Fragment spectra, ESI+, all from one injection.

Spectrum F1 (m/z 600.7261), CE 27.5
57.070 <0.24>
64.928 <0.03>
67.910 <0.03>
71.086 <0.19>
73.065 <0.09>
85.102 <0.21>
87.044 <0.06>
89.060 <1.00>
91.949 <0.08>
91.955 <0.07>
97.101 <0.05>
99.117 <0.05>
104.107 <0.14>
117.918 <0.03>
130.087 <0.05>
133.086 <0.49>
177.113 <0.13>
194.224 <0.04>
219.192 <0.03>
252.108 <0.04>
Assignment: Low-mass fragments fit 104.107 C5H14NO+, 99.117 C7H15+, 97.101 C7H13+, 89.060 C4H9O2+, 87.044 C4H7O2+, 85.102 C6H13+, 71.086 C5H11+, 57.070 C4H9+. Often a marker: 89.060 (polyethylene glycol unit); isomers are possible. tR 3.1 min.

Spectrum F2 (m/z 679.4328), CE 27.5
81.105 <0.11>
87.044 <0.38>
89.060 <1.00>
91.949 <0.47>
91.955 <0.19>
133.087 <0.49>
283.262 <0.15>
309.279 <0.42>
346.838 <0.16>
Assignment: Low-mass fragments fit 89.060 C4H9O2+, 87.044 C4H7O2+. Often a marker: 89.060 (polyethylene glycol unit); isomers are possible. tR 3.1 min.

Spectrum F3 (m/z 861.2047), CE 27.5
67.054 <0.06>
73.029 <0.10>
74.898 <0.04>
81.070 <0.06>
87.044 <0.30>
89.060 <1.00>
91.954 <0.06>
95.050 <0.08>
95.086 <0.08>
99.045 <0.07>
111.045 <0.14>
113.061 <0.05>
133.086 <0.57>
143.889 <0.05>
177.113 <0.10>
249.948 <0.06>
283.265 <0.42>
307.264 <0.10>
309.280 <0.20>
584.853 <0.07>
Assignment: Low-mass fragments fit 99.045 C5H7O2+, 95.086 C7H11+, 89.060 C4H9O2+, 87.044 C4H7O2+, 81.070 C6H9+, 73.029 C3H5O2+, 67.054 C5H7+. Often a marker: 89.060 (polyethylene glycol unit); isomers are possible. tR 3.1 min.

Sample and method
Mass spectrometer: Thermo Q Exactive Orbitrap
Study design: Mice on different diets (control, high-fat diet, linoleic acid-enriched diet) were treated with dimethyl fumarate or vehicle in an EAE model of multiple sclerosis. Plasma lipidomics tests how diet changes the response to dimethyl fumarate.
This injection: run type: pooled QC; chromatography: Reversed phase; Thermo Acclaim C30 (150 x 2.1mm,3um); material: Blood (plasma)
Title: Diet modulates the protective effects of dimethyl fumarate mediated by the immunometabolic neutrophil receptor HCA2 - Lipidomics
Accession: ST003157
